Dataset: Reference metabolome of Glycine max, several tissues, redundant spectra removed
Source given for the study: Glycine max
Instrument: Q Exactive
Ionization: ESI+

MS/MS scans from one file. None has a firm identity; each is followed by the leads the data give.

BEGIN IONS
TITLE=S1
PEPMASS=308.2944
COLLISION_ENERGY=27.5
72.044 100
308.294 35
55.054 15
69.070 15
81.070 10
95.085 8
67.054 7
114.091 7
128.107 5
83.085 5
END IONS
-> Tentatively the lipid FA 18:2 amide of dimethylamine (C20H37NO, [M+H]+). Confidence 0.65.
Peak formulas, by exact mass: m/z 308.294 C20H38NO+ (precursor) | m/z 128.107 C7H14NO+ | m/z 114.091 C6H12NO+ | m/z 95.085 C7H11+ | m/z 83.085 C6H11+ | m/z 81.070 C6H9+ | m/z 72.044 C3H6NO+ | m/z 69.070 C5H9+ | m/z 67.054 C5H7+ | m/z 55.054 C4H7+

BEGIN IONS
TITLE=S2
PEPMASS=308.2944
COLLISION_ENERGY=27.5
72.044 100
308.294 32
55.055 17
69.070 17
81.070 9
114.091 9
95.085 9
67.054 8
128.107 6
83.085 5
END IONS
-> Tentatively the lipid FA 18:2 amide of dimethylamine (C20H37NO, [M+H]+). Confidence 0.65.
Peak formulas, by exact mass: m/z 308.294 C20H38NO+ (precursor) | m/z 128.107 C7H14NO+ | m/z 114.091 C6H12NO+ | m/z 95.085 C7H11+ | m/z 83.085 C6H11+ | m/z 81.070 C6H9+ | m/z 72.044 C3H6NO+ | m/z 69.070 C5H9+ | m/z 67.054 C5H7+ | m/z 55.055 C4H7+

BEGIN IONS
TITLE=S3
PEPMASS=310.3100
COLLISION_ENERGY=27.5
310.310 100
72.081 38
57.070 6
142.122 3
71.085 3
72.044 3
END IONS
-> Likely 1-Hexadecanoylpyrrolidine, CCCCCCCCCCCCCCCC(=O)N1CCCC1 or a close isomer (C20H39NO, [M+H]+). Likely class: Pyrrolidines. Confidence 0.74.
Structure candidates for C20H39NO [M+H]+, most likely first: 74% 1-Hexadecanoylpyrrolidine, CCCCCCCCCCCCCCCC(=O)N1CCCC1 | 26% not listed
Peak formulas, by exact mass: m/z 310.310 C20H40NO+ (precursor) | m/z 142.122 C8H16NO+ | m/z 72.081 C4H10N+ | m/z 72.044 C3H6NO+ | m/z 71.085 C5H11+ | m/z 57.070 C4H9+

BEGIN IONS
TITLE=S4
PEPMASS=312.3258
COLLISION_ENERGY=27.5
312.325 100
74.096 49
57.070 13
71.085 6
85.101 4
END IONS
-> [M+H]+ of C20H41NO; a weak lead is N,N-diethylhexadecanamide, CCCCCCCCCCCCCCCC(=O)N(CC)CC or something close to it. Likely class: Fatty Acyls. Confidence 0.69.
Structure candidates for C20H41NO [M+H]+, most likely first: 69% N,N-diethylhexadecanamide, CCCCCCCCCCCCCCCC(=O)N(CC)CC | 31% not listed
Peak formulas, by exact mass: m/z 312.325 C20H42NO+ (precursor) | m/z 85.101 C6H13+ | m/z 74.096 C4H12N+ | m/z 71.085 C5H11+ | m/z 57.070 C4H9+

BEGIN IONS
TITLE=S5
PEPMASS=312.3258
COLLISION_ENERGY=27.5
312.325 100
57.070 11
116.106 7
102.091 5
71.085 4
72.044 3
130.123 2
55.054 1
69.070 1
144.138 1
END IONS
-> Likely N,N-dimethyloctadecanamide, CCCCCCCCCCCCCCCCCC(=O)N(C)C or a close isomer (C20H41NO, [M+H]+). Likely class: Fatty Acyls. Confidence 0.70.
Structure candidates for C20H41NO [M+H]+, most likely first: 70% N,N-dimethyloctadecanamide, CCCCCCCCCCCCCCCCCC(=O)N(C)C | 30% not listed
Peak formulas, by exact mass: m/z 312.325 C20H42NO+ (precursor) | m/z 144.138 C8H18NO+ | m/z 130.123 C7H16NO+ | m/z 116.106 C6H14NO+ | m/z 102.091 C5H12NO+ | m/z 72.044 C3H6NO+ | m/z 71.085 C5H11+ | m/z 69.070 C5H9+ | m/z 57.070 C4H9+ | m/z 55.054 C4H7+

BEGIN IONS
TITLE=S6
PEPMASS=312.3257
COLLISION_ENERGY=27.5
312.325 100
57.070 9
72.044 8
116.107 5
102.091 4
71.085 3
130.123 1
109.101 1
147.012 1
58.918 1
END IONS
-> Likely N,N-dimethyloctadecanamide, CCCCCCCCCCCCCCCCCC(=O)N(C)C or a close isomer (C20H41NO, [M+H]+). Likely class: Fatty Acyls. Confidence 0.71.
Structure candidates for C20H41NO [M+H]+, most likely first: 71% N,N-dimethyloctadecanamide, CCCCCCCCCCCCCCCCCC(=O)N(C)C | 29% not listed
Peak formulas, by exact mass: m/z 312.325 C20H42NO+ (precursor) | m/z 130.123 C7H16NO+ | m/z 116.107 C6H14NO+ | m/z 109.101 C8H13+ | m/z 102.091 C5H12NO+ | m/z 72.044 C3H6NO+ | m/z 71.085 C5H11+ | m/z 57.070 C4H9+

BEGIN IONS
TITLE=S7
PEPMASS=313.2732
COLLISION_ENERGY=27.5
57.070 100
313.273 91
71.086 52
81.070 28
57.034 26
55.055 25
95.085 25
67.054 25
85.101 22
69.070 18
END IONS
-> Probably MG 16:0, C19H38O4, as [M+H-H2O]+. Confidence 0.82.
Peak formulas, by exact mass: m/z 313.273 C19H37O3+ (precursor) | m/z 95.085 C7H11+ | m/z 85.101 C6H13+ | m/z 81.070 C6H9+ | m/z 71.086 C5H11+ | m/z 69.070 C5H9+ | m/z 67.054 C5H7+ | m/z 57.070 C4H9+ | m/z 57.034 C3H5O+ | m/z 55.055 C4H7+

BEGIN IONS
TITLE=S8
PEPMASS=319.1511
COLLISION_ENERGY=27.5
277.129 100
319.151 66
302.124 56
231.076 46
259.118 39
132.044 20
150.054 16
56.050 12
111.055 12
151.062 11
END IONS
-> Precursor loses NH3 to 302.124. Tentative formulas, best first: C14H19N6O3+ 0.70. If right, neutral C14H18N6O3, [M+H]+. If C14H19N6O3+: main product ions: 302.124 C14H16N5O3+, 277.129 C13H17N4O3+, 259.118 C13H15N4O2+, 231.076 C12H11N2O3+, 151.062 C6H7N4O+, 150.054 C8H8NO2+, 132.044 C8H6NO+, 111.055 C5H7N2O+, 56.050 C3H6N+. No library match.

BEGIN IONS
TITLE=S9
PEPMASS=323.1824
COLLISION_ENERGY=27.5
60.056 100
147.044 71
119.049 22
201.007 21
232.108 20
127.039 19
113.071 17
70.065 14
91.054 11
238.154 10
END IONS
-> By mass alone: 127.039 C6H7O3+, 113.071 C5H9N2O+, 91.054 C7H7+, 70.065 C4H8N+. Tentative formulas, best first: C14H23N6O3+ 0.20. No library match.

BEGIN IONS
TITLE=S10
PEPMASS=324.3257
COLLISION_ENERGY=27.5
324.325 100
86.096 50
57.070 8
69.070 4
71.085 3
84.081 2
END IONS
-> [M+H]+ of C21H41NO; a weak lead is 1-piperidin-1-ylhexadecan-1-one, CCCCCCCCCCCCCCCC(=O)N1CCCCC1 or something close to it. Likely class: Piperidines. Confidence 0.66.
Structure candidates for C21H41NO [M+H]+, most likely first: 66% 1-piperidin-1-ylhexadecan-1-one, CCCCCCCCCCCCCCCC(=O)N1CCCCC1 | 34% not listed
Peak formulas, by exact mass: m/z 324.325 C21H42NO+ (precursor) | m/z 86.096 C5H12N+ | m/z 84.081 C5H10N+ | m/z 71.085 C5H11+ | m/z 69.070 C5H9+ | m/z 57.070 C4H9+

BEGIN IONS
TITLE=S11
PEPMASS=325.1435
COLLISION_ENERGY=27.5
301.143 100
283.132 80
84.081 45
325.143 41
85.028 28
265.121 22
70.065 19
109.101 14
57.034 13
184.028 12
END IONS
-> Precursor loses C2H2O to 283.132, C2H4O2 to 265.121. By mass alone: 109.101 C8H13+, 85.028 C4H5O2+, 84.081 C5H10N+, 70.065 C4H8N+, 57.034 C3H5O+. Possible markers: 84.081 (lysine or pipecolate immonium), 70.065 (proline immonium). No confident formula. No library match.

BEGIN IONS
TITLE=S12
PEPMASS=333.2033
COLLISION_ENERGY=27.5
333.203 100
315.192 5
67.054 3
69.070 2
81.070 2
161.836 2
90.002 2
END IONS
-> Best ion formula, uncertain: C18H30NaO4+. Confidence 0.78.
Peak formulas, by exact mass: m/z 333.203 C18H30NaO4+ (precursor) | m/z 315.192 C18H28NaO3+ | m/z 81.070 C6H9+ | m/z 69.070 C5H9+ | m/z 67.054 C5H7+

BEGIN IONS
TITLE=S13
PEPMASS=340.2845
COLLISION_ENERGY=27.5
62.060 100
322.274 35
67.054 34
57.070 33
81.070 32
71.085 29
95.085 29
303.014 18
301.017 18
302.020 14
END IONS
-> Probably NAE 18:2;O, C20H37NO3, as [M+H]+. Confidence 0.83.
Peak formulas, by exact mass: m/z 322.274 C20H36NO2+ | m/z 95.085 C7H11+ | m/z 81.070 C6H9+ | m/z 71.085 C5H11+ | m/z 67.054 C5H7+ | m/z 62.060 C2H8NO+ | m/z 57.070 C4H9+

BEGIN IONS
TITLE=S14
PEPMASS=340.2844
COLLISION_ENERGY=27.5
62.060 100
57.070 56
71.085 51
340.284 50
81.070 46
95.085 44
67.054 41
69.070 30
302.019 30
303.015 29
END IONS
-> Probably NAE 18:2;O, C20H37NO3, as [M+H]+. Confidence 0.83.
Peak formulas, by exact mass: m/z 340.284 C20H38NO3+ (precursor) | m/z 95.085 C7H11+ | m/z 81.070 C6H9+ | m/z 71.085 C5H11+ | m/z 69.070 C5H9+ | m/z 67.054 C5H7+ | m/z 62.060 C2H8NO+ | m/z 57.070 C4H9+

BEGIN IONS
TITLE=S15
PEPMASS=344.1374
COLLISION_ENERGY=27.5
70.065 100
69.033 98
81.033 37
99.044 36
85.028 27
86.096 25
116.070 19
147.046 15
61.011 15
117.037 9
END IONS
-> By mass alone: 116.070 C5H10NO2+, 99.044 C5H7O2+, 86.096 C5H12N+, 85.028 C4H5O2+, 81.033 C5H5O+, 70.065 C4H8N+, 69.033 C4H5O+. Possible markers: 86.096 (leucine or isoleucine immonium), 70.065 (proline immonium). Tentative formulas, best first: C12H26NO8S+ 0.39. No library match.

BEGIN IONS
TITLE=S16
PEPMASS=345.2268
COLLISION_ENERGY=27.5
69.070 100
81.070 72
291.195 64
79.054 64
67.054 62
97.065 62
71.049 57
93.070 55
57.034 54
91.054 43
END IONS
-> Ion C18H33O6+, likely [M+H]+ of C18H32O6; structure open. Confidence 0.85.
Structure candidates for C18H32O6 [M+H]+, most likely first: 22% delta14-10-PhytoF, CCC(O)C=CC1OC(C(O)CCCCCCCC(=O)O)CC1O | 19% delta10-13-PhytoF, CCC1OC(C(O)C=CC(O)CCCCCCCC(=O)O)CC1O | 9% FA 18:2+4O, CCC(O)C1CC(O)C(C=CC(O)CCCCCCCC(=O)O)O1 | 4% CCC(O)C1CC(O)C(CC=CCC(O)CCCCCC(=O)O)O1 | 46% not listed
Peak formulas, by exact mass: m/z 291.195 C18H27O3+ | m/z 97.065 C6H9O+ | m/z 93.070 C7H9+ | m/z 91.054 C7H7+ | m/z 81.070 C6H9+ | m/z 79.054 C6H7+ | m/z 71.049 C4H7O+ | m/z 69.070 C5H9+ | m/z 67.054 C5H7+ | m/z 57.034 C3H5O+

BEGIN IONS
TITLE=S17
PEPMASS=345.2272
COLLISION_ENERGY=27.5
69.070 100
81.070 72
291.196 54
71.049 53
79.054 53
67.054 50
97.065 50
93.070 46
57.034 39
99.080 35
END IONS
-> Ion C18H33O6+, likely [M+H]+ of C18H32O6; structure open. Confidence 0.80.
Structure candidates for C18H32O6 [M+H]+, most likely first: 6% delta14-9-PhytoF, CCC(O)C=CC(O)C1CC(O)C(CCCCCCCC(=O)O)O1 | 6% delta14-10-PhytoF, CCC(O)C=CC1OC(C(O)CCCCCCCC(=O)O)CC1O | 4% delta10-13-PhytoF, CCC1OC(C(O)C=CC(O)CCCCCCCC(=O)O)CC1O | 84% not listed
Peak formulas, by exact mass: m/z 291.196 C18H27O3+ | m/z 99.080 C6H11O+ | m/z 97.065 C6H9O+ | m/z 93.070 C7H9+ | m/z 81.070 C6H9+ | m/z 79.054 C6H7+ | m/z 71.049 C4H7O+ | m/z 69.070 C5H9+ | m/z 67.054 C5H7+ | m/z 57.034 C3H5O+

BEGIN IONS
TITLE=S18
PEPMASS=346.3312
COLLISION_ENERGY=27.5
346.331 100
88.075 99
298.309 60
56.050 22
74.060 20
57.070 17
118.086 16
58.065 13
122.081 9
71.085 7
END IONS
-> [M+H]+ of C20H43NO3; a weak lead is N,N-bis(2-hydroxyethyl)hexadecan-1-amine oxide, CCCCCCCCCCCCCCCC[N+]([O-])(CCO)CCO or something close to it. Likely class: Organonitrogen compounds. Confidence 0.60.
Structure candidates for C20H43NO3 [M+H]+, most likely first: 60% N,N-bis(2-hydroxyethyl)hexadecan-1-amine oxide, CCCCCCCCCCCCCCCC[N+]([O-])(CCO)CCO | 40% not listed
Peak formulas, by exact mass: m/z 346.331 C20H44NO3+ (precursor) | m/z 298.309 C19H40NO+ | m/z 122.081 C4H12NO3+ | m/z 118.086 C5H12NO2+ | m/z 88.075 C4H10NO+ | m/z 74.060 C3H8NO+ | m/z 71.085 C5H11+ | m/z 58.065 C3H8N+ | m/z 57.070 C4H9+ | m/z 56.050 C3H6N+

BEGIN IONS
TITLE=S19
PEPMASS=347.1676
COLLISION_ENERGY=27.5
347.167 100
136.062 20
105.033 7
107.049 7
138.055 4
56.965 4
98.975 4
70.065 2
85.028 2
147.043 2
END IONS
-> By mass alone: 138.055 C7H8NO2+, 136.062 C5H6N5+, 107.049 C7H7O+, 85.028 C4H5O2+, 70.065 C4H8N+. Possible markers: 136.062 (protonated adenine). Tentative formulas, best first: C12H23N6O6+ 0.09. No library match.

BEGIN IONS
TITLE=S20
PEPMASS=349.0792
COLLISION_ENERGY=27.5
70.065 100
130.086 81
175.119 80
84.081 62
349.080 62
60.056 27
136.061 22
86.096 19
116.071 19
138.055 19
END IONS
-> By mass alone: 138.055 C7H8NO2+, 130.086 C6H12NO2+, 116.071 C5H10NO2+, 86.096 C5H12N+, 84.081 C5H10N+, 70.065 C4H8N+. Possible markers: 86.096 (leucine or isoleucine immonium), 84.081 (lysine or pipecolate immonium), 70.065 (proline immonium). No confident formula. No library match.

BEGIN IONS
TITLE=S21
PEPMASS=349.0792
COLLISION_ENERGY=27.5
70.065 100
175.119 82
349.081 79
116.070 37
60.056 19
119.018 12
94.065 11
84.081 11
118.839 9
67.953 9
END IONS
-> By mass alone: 116.070 C5H10NO2+, 94.065 C6H8N+, 84.081 C5H10N+, 70.065 C4H8N+. Possible markers: 70.065 (proline immonium). Tentative formulas, best first: C15H17N4O2S2+ 0.20. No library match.

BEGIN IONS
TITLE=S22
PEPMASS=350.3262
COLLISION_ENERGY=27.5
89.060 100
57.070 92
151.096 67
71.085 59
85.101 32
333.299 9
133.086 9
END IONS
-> [M+NH4]+ of C19H40O4; a weak lead is 2-[2-(2-tridecoxyethoxy)ethoxy]ethanol, CCCCCCCCCCCCCOCCOCCOCCO or something close to it. Likely class: Organooxygen compounds. Confidence 0.58.
Structure candidates for C19H40O4 [M+NH4]+, most likely first: 58% 2-[2-(2-tridecoxyethoxy)ethoxy]ethanol, CCCCCCCCCCCCCOCCOCCOCCO | 7% 2-[2-[2-(11-methyldodecoxy)ethoxy]ethoxy]ethanol, CC(C)CCCCCCCCCCOCCOCCOCCO | 35% not listed
Peak formulas, by exact mass: m/z 333.299 C19H41O4+ | m/z 151.096 C6H15O4+ | m/z 85.101 C6H13+ | m/z 71.085 C5H11+ | m/z 57.070 C4H9+

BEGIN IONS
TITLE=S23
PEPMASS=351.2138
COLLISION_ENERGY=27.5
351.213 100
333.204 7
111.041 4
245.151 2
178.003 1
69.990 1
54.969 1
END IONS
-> Ion C18H32NaO5+, likely [M+Na]+ of C18H32O5; structure open. Confidence 0.82.
Peak formulas, by exact mass: m/z 351.213 C18H32NaO5+ (precursor) | m/z 333.204 C18H30NaO4+ | m/z 245.151 C14H22NaO2+ | m/z 111.041 C4H8NaO2+

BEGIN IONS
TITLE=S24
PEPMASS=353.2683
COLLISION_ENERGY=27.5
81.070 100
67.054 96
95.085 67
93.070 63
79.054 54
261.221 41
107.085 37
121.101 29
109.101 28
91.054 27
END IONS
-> Tentatively the lipid MG 18:3 (C21H36O4, [M+H]+). Confidence 0.57.
Peak formulas, by exact mass: m/z 261.221 C18H29O+ | m/z 121.101 C9H13+ | m/z 109.101 C8H13+ | m/z 107.085 C8H11+ | m/z 95.085 C7H11+ | m/z 93.070 C7H9+ | m/z 91.054 C7H7+ | m/z 81.070 C6H9+ | m/z 79.054 C6H7+ | m/z 67.054 C5H7+

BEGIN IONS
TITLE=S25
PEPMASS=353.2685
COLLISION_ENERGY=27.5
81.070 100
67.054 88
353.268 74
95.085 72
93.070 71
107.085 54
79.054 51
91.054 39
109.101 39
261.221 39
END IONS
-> Tentatively the lipid MG 18:3 (C21H36O4, [M+H]+). Confidence 0.56.
Peak formulas, by exact mass: m/z 353.268 C21H37O4+ (precursor) | m/z 261.221 C18H29O+ | m/z 109.101 C8H13+ | m/z 107.085 C8H11+ | m/z 95.085 C7H11+ | m/z 93.070 C7H9+ | m/z 91.054 C7H7+ | m/z 81.070 C6H9+ | m/z 79.054 C6H7+ | m/z 67.054 C5H7+

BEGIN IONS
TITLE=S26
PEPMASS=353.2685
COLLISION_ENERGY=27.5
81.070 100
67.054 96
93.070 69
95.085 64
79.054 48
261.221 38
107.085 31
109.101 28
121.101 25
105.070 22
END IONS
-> Tentatively the lipid MG 18:3 (C21H36O4, [M+H]+). Confidence 0.57.
Peak formulas, by exact mass: m/z 261.221 C18H29O+ | m/z 121.101 C9H13+ | m/z 109.101 C8H13+ | m/z 107.085 C8H11+ | m/z 105.070 C8H9+ | m/z 95.085 C7H11+ | m/z 93.070 C7H9+ | m/z 81.070 C6H9+ | m/z 79.054 C6H7+ | m/z 67.054 C5H7+

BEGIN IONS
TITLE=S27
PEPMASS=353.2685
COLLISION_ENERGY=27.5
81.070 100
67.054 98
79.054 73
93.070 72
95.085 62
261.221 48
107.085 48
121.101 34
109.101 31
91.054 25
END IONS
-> Probably MG 18:3, C21H36O4, as [M+H]+. Confidence 0.77.
Peak formulas, by exact mass: m/z 261.221 C18H29O+ | m/z 121.101 C9H13+ | m/z 109.101 C8H13+ | m/z 107.085 C8H11+ | m/z 95.085 C7H11+ | m/z 93.070 C7H9+ | m/z 91.054 C7H7+ | m/z 81.070 C6H9+ | m/z 79.054 C6H7+ | m/z 67.054 C5H7+

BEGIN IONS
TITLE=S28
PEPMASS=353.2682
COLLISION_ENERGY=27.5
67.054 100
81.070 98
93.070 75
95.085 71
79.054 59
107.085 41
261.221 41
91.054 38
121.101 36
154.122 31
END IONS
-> Tentatively the lipid MG 18:3 (C21H36O4, [M+H]+). Confidence 0.56.
Peak formulas, by exact mass: m/z 261.221 C18H29O+ | m/z 121.101 C9H13+ | m/z 107.085 C8H11+ | m/z 95.085 C7H11+ | m/z 93.070 C7H9+ | m/z 91.054 C7H7+ | m/z 81.070 C6H9+ | m/z 79.054 C6H7+ | m/z 67.054 C5H7+

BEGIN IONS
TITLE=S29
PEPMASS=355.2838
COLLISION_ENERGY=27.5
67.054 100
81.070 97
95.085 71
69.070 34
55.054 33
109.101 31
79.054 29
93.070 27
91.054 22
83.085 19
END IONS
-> Ion C21H39O4+, likely [M+H]+ of C21H38O4; structure open. Confidence 0.95.
Peak formulas, by exact mass: m/z 109.101 C8H13+ | m/z 95.085 C7H11+ | m/z 93.070 C7H9+ | m/z 91.054 C7H7+ | m/z 83.085 C6H11+ | m/z 81.070 C6H9+ | m/z 79.054 C6H7+ | m/z 69.070 C5H9+ | m/z 67.054 C5H7+ | m/z 55.054 C4H7+

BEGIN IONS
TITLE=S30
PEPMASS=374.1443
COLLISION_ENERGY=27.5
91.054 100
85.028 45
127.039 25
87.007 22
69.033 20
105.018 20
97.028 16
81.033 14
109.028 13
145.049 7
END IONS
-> [M+NH4]+ of C16H20O9; a weak lead is O=C(O)CC(=O)OCC1OC(OCc2ccccc2)C(O)C(O)C1O or something close to it. Likely class: Organooxygen compounds. Confidence 0.55.
Structure candidates for C16H20O9 [M+NH4]+, most likely first: 55% O=C(O)CC(=O)OCC1OC(OCc2ccccc2)C(O)C(O)C1O | 45% not listed
Peak formulas, by exact mass: m/z 145.049 C6H9O4+ | m/z 127.039 C6H7O3+ | m/z 109.028 C6H5O2+ | m/z 105.018 C3H5O4+ | m/z 97.028 C5H5O2+ | m/z 91.054 C7H7+ | m/z 87.007 C3H3O3+ | m/z 85.028 C4H5O2+ | m/z 81.033 C5H5O+ | m/z 69.033 C4H5O+
